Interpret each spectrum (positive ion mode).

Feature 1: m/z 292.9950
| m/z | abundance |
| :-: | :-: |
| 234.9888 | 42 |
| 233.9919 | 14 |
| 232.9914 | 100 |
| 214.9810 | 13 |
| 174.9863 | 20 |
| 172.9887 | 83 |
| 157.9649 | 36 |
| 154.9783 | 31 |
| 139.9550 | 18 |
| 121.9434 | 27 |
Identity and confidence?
Likely inorganic or metal-containing ion. RT = 27 s

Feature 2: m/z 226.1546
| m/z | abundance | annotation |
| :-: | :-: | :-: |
| 226.1567 | 12 | precursor |
| 210.1311 | 6 |  |
| 209.1285 | 100 | C11H17N2O2+ (loss of NH3) |
| 155.9900 | 4 |  |
| 154.0764 | 5 |  |
| 137.0122 | 5 |  |
| 125.0712 | 25 | C6H9N2O+ (loss of C5H11NO) |
| 84.0818 | 17 | C5H10N+ (loss of C6H10N2O2) |
| 84.0458 | 5 |  |
| 70.0654 | 19 | C4H8N+ (loss of C7H12N2O2) |
What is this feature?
Ion C11H20N3O2+, likely [M+H]+ of C11H19N3O2; structure open. RT = 41 s.
Ranked candidates for C11H19N3O2 [M+H]+: 0.30 NCCCCC1NC(=O)C2CCCN2C1=O | 0.70 other

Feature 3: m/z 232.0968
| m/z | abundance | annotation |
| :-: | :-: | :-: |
| 160.0714 | 11 |  |
| 159.0674 | 100 |  |
| 158.0602 | 73 | C10H8NO+ (loss of C3H6O2) |
| 131.0692 | 3 |  |
| 130.0652 | 86 | C9H8N+ (loss of C4H6O3) |
| 86.0987 | 2 |  |
| 79.0213 | 3 |  |
What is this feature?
Tentative composition C13H14NO3+. This spectrum alone may not be enough to confirm it. RT = 58 s

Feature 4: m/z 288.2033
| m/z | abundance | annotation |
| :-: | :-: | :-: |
| 288.2032 | 100 | precursor |
| 271.1760 | 27 |  |
| 175.1190 | 45 | C6H15N4O2+ (loss of C6H11NO) |
| 133.1045 | 15 |  |
| 132.1016 | 59 | C6H14NO2+ (loss of C6H12N4O) |
| 115.0868 | 9 | C5H11N2O+ (loss of C7H15N3O2) |
| 112.0859 | 9 |  |
| 87.1004 | 24 |  |
| 86.0967 | 42 | C5H12N+ |
| 70.0659 | 34 | C4H8N+ |
Which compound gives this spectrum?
Ion C12H26N5O3+, likely [M+H]+ of C12H25N5O3; structure open. RT = 48 s.
Ranked candidates for C12H25N5O3 [M+H]+: 0.22 LR dipeptide, CC(C)CC(N)C(=O)NC(CCCN=C(N)N)C(=O)O | 0.18 Arginylleucine, CC(C)CC(NC(=O)C(N)CCCNC(=N)N)C(=O)O | 0.08 isoleucylarginine, CCC(C)C(N)C(=O)NC(CCCN=C(N)N)C(=O)O | 0.03 CCC(C)C(NC(=O)C(N)CCCN=C(N)N)C(=O)O | 0.49 other

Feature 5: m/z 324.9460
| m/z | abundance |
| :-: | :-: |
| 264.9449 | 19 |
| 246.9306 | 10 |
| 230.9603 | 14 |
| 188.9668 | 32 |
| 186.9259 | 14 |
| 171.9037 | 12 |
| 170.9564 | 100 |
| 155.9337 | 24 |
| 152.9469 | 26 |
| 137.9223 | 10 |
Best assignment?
Likely inorganic or metal-containing ion. RT = 20 s

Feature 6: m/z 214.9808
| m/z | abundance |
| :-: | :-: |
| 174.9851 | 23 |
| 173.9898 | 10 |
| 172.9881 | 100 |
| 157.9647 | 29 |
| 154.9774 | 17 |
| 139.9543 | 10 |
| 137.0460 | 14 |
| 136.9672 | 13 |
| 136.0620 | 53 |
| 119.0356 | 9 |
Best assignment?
Likely inorganic or metal-containing ion. RT = 31 s

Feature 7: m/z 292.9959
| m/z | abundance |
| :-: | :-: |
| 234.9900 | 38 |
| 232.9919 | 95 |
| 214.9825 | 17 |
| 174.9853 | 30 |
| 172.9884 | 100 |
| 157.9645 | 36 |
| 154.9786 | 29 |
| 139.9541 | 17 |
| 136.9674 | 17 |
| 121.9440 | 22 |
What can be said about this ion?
Likely inorganic or metal-containing ion. RT = 35 s

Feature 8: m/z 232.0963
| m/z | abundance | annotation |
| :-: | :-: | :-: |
| 186.9361 | 3 |  |
| 160.0710 | 6 |  |
| 159.0678 | 100 | C10H9NO+• |
| 158.0605 | 71 | C10H8NO+ (loss of C3H6O2) |
| 131.0701 | 5 |  |
| 130.0655 | 67 | C9H8N+ (loss of C4H6O3) |
| 86.0957 | 3 |  |
| 79.0217 | 4 |  |
Best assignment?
Ion C13H14NO3+, likely [M+H]+ of C13H13NO3; structure open. RT = 56 s

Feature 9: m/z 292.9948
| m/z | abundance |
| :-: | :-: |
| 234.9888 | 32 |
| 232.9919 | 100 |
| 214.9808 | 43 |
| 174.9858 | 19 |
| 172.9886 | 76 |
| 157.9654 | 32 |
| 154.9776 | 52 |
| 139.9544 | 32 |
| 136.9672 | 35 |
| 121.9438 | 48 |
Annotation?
Likely inorganic or metal-containing ion. RT = 29 s

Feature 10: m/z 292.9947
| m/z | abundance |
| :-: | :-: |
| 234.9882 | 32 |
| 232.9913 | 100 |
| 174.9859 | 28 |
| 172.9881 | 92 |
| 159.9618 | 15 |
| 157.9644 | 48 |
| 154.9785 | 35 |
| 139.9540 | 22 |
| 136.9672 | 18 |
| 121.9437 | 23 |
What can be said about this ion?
Likely inorganic or metal-containing ion. RT = 34 s

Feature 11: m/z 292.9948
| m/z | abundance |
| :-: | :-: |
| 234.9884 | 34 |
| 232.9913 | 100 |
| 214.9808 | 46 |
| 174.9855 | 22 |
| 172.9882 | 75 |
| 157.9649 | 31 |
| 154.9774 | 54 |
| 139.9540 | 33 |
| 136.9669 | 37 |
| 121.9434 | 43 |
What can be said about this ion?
Likely inorganic or metal-containing ion. RT = 30 s

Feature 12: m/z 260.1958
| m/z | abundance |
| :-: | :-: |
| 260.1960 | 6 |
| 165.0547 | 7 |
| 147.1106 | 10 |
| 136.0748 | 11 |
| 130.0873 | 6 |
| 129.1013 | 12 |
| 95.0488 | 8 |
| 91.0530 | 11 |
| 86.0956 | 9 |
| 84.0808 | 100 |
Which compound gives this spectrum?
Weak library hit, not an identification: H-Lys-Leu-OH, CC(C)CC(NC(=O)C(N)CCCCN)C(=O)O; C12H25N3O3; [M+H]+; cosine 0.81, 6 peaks. No formula scored well. Low-mass fragments fit 84.0808 C5H10N+. Commonly read as 84.0808 (lysine or pipecolate immonium), though other structures fit. RT = 43 s

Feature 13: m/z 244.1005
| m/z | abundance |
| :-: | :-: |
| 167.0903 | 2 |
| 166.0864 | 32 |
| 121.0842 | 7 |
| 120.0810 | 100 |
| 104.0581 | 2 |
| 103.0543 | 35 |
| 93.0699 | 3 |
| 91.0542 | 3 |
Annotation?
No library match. Ranked ion formulas (unconfirmed): C11H18NO3S+ (score 0.85, explains 89%). Top candidate: [M+H]+ of C11H17NO3S. If C11H18NO3S+: fragments: 166.0864 C9H12NO2+, 120.0810 C8H10N+, 103.0543 C8H7+. RT = 71 s

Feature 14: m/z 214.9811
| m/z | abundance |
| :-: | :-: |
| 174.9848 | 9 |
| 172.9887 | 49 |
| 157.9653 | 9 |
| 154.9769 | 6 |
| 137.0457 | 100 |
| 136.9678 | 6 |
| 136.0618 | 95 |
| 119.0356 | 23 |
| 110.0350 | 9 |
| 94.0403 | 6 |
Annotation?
Likely inorganic or metal-containing ion. This scan alone may not settle the call. RT = 33 s

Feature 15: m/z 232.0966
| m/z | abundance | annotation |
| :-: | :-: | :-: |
| 168.9229 | 2 |  |
| 160.0711 | 6 |  |
| 159.0678 | 100 | C10H9NO+• |
| 158.0603 | 72 | C10H8NO+ (loss of C3H6O2) |
| 131.0688 | 4 |  |
| 130.0652 | 77 | C9H8N+ (loss of C4H6O3) |
| 129.0569 | 3 |  |
| 79.0215 | 4 |  |
Annotation?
Ion C13H14NO3+, likely [M+H]+ of C13H13NO3; structure open. RT = 57 s

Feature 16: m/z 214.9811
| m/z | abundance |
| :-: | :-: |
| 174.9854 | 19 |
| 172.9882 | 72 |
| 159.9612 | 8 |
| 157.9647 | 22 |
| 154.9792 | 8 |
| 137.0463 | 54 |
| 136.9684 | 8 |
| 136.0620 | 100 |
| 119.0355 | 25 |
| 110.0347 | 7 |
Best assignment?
Likely inorganic or metal-containing ion. This scan alone may not settle the call. RT = 32 s

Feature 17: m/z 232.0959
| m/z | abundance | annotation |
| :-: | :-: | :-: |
| 160.0719 | 9 |  |
| 159.0674 | 94 |  |
| 158.0600 | 89 | C10H8NO+ (loss of C3H6O2) |
| 131.0709 | 4 |  |
| 130.0650 | 100 | C9H8N+ (loss of C4H6O3) |
| 103.0549 | 3 |  |
| 79.0223 | 4 |  |
Annotation?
Ion C13H14NO3+, likely [M+H]+ of C13H13NO3; structure open. RT = 61 s

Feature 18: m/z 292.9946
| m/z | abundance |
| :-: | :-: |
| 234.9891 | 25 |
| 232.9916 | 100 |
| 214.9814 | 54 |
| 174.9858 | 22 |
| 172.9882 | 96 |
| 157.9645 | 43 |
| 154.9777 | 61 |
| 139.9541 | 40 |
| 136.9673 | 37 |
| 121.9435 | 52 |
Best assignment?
Likely inorganic or metal-containing ion. RT = 29 s

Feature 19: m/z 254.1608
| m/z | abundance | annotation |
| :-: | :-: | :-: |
| 254.1604 | 38 | precursor |
| 195.1126 | 100 | C8H13N5O+• |
| 194.1287 | 8 | C10H16N3O+ (loss of CH4N2O) |
| 178.0745 | 5 |  |
| 167.1240 | 6 |  |
| 136.0617 | 7 | C5H6N5+ (loss of C6H14O2) |
| 134.9447 | 5 |  |
| 125.0707 | 12 | C6H9N2O+ (loss of C5H11N3O) |
| 98.0602 | 12 | C5H8NO+ (loss of C6H12N4O) |
| 70.0653 | 15 | C4H8N+ (loss of C7H12N4O2) |
What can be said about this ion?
[M+H]+ of C11H19N5O2; a weak lead is Verpacamide A, NC(N)=NCCCC1NC(=O)C2CCCN2C1=O or something close to it. RT = 50 s.
Ranked candidates for C11H19N5O2 [M+H]+: 0.59 Verpacamide A, NC(N)=NCCCC1NC(=O)C2CCCN2C1=O | 0.41 other

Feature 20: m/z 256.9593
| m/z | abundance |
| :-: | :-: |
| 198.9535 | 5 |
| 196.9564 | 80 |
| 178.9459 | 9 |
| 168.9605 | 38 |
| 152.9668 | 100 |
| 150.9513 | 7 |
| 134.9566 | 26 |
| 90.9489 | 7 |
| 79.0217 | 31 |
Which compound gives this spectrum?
Likely inorganic or metal-containing ion. RT = 22 s

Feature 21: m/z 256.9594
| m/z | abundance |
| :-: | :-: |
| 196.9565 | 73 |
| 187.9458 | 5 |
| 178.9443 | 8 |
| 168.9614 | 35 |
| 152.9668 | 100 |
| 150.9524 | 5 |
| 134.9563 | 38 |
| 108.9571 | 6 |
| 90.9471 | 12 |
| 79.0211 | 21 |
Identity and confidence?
Likely inorganic or metal-containing ion. RT = 21 s

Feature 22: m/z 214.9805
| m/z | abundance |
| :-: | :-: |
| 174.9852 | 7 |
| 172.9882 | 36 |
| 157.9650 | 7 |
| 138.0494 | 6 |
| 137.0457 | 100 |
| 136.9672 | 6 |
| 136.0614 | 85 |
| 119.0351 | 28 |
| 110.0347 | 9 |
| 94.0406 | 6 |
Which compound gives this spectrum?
Likely inorganic or metal-containing ion. This scan alone may not settle the call. RT = 34 s

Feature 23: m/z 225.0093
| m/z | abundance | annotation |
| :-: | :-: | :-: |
| 185.0147 | 13 |  |
| 183.0175 | 100 |  |
| 165.0068 | 91 | C5H6KN2O2+ (loss of C2H4S) |
| 156.0237 | 13 |  |
| 155.0226 | 92 | C4H8KN2O2+ (loss of C3H2S) |
| 146.9959 | 38 | C5H4KN2O+ (loss of C2H6OS) |
| 139.9992 | 13 |  |
| 137.0120 | 34 | C4H6KN2O+ (loss of C3H4OS) |
| 119.0014 | 28 | C4H4KN2+ (loss of C3H6O2S) |
| 103.0065 | 15 |  |
What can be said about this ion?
Ion C7H10KN2O2S+, likely [M+K]+ of C7H10N2O2S; structure open. RT = 23 s

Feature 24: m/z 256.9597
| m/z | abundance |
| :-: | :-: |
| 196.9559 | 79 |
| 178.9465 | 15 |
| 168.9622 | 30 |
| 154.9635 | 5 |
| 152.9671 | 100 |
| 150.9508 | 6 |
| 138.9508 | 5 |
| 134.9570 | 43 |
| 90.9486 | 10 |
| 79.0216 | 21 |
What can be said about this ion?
Likely inorganic or metal-containing ion. RT = 21 s

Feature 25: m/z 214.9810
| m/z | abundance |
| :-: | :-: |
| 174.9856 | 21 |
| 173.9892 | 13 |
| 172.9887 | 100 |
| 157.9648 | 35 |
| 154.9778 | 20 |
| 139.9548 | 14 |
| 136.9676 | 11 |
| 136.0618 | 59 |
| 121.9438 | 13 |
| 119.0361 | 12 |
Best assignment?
Likely inorganic or metal-containing ion. RT = 30 s

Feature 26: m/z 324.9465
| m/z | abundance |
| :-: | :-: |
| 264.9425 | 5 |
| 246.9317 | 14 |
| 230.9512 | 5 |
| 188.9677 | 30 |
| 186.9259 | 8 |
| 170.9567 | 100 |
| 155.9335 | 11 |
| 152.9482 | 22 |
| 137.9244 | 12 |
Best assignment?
Likely inorganic or metal-containing ion. RT = 21 s

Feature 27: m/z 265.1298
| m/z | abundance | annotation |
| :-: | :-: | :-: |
| 265.1295 | 20 | precursor |
| 237.1334 | 11 |  |
| 167.0926 | 100 | C7H11N4O+ (loss of C5H6O2) |
| 139.0973 | 8 |  |
| 136.0621 | 8 |  |
| 122.0703 | 11 |  |
| 116.9657 | 6 |  |
| 81.0444 | 38 | C4H5N2+ (loss of C8H12N2O3) |
What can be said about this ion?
Ion C12H17N4O3+, likely [M+H]+ of C12H16N4O3; structure open. RT = 57 s

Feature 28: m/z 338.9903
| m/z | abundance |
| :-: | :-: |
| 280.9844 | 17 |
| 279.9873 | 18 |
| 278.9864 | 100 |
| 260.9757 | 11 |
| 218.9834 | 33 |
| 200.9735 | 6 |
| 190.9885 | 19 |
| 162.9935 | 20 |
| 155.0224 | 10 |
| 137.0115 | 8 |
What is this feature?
Likely inorganic or metal-containing ion. RT = 24 s

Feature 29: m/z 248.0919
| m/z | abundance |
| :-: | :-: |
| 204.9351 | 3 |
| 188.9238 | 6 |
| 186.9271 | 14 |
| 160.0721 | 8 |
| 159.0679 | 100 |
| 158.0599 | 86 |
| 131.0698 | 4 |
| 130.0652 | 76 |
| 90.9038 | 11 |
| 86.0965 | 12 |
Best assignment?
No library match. No formula scored well. Low-mass fragments fit 130.0652 C9H8N+. Commonly read as 130.0652 (indole methylene), though other structures fit. RT = 40 s

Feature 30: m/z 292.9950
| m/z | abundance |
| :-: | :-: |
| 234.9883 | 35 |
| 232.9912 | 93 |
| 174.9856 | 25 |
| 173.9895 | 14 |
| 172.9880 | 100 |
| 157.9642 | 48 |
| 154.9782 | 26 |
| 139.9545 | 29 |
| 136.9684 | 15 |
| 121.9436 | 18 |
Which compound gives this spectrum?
Likely inorganic or metal-containing ion. RT = 28 s

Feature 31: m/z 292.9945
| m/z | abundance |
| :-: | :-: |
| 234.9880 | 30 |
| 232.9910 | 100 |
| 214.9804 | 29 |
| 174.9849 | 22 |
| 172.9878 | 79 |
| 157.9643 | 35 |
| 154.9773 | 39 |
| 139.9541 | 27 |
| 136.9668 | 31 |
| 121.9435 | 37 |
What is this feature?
Likely inorganic or metal-containing ion. RT = 31 s

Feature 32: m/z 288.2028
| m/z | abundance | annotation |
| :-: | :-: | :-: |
| 288.2027 | 100 | precursor |
| 271.1760 | 29 |  |
| 229.1544 | 10 |  |
| 175.1194 | 33 | C6H15N4O2+ (loss of C6H11NO) |
| 133.1057 | 17 |  |
| 132.1019 | 35 | C6H14NO2+ (loss of C6H12N4O) |
| 115.0866 | 6 | C5H11N2O+ (loss of C7H15N3O2) |
| 87.0998 | 8 |  |
| 86.0973 | 38 | C5H12N+ |
| 70.0658 | 44 | C4H8N+ |
Annotation?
Ion C12H26N5O3+, likely [M+H]+ of C12H25N5O3; structure open. RT = 49 s.
Ranked candidates for C12H25N5O3 [M+H]+: 0.16 Arginylleucine, CC(C)CC(NC(=O)C(N)CCCNC(=N)N)C(=O)O | 0.06 CCC(C)C(NC(=O)C(N)CCCN=C(N)N)C(=O)O | 0.05 LR dipeptide, CC(C)CC(N)C(=O)NC(CCCN=C(N)N)C(=O)O | 0.03 isoleucylarginine, CCC(C)C(N)C(=O)NC(CCCN=C(N)N)C(=O)O | 0.70 other

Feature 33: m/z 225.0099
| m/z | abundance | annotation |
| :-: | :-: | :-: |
| 185.0151 | 13 |  |
| 184.0187 | 13 |  |
| 183.0175 | 100 |  |
| 165.0067 | 97 | C5H6KN2O2+ (loss of C2H4S) |
| 155.0226 | 86 | C4H8KN2O2+ (loss of C3H2S) |
| 146.9961 | 37 | C5H4KN2O+ (loss of C2H6OS) |
| 139.9989 | 13 |  |
| 137.0119 | 41 | C4H6KN2O+ (loss of C3H4OS) |
| 119.0009 | 30 | C4H4KN2+ (loss of C3H6O2S) |
| 103.0061 | 17 |  |
What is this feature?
Ion C7H10KN2O2S+, likely [M+K]+ of C7H10N2O2S; structure open. RT = 23 s

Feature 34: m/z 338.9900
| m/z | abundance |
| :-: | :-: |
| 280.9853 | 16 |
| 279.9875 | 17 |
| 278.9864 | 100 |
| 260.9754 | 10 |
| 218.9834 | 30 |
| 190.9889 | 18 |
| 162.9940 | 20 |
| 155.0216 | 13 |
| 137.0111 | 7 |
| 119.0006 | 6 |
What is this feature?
Likely inorganic or metal-containing ion. RT = 23 s

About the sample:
Instrument: ESI-qQTOF Impact II
Preparation in this study: Ethyl acetate extraction of 100 ml cultures, resuspended in DMSO; UPLC BEH C18 with water/acetonitrile gradient, Bruker Impact II qTOF, positive mode, data-dependent MS/MS.
Study design: Streptomyces sp. BRA-346 produces epoxyketone peptide proteasome inhibitors at low yield. The epn/tmc gene cluster was cloned into the host Streptomyces coelicolor M1146, and extracts of the wild type, the recombinant and the host were compared by LC-MS/MS molecular networking.
Sample metadata: method: positive mode LC-MS/MS; medium: A1 medium; extract: ethyl acetate crude extract; run type: medium control
Dataset: Streptomyces sp. BRA-346 HeterologousExpression
Accession: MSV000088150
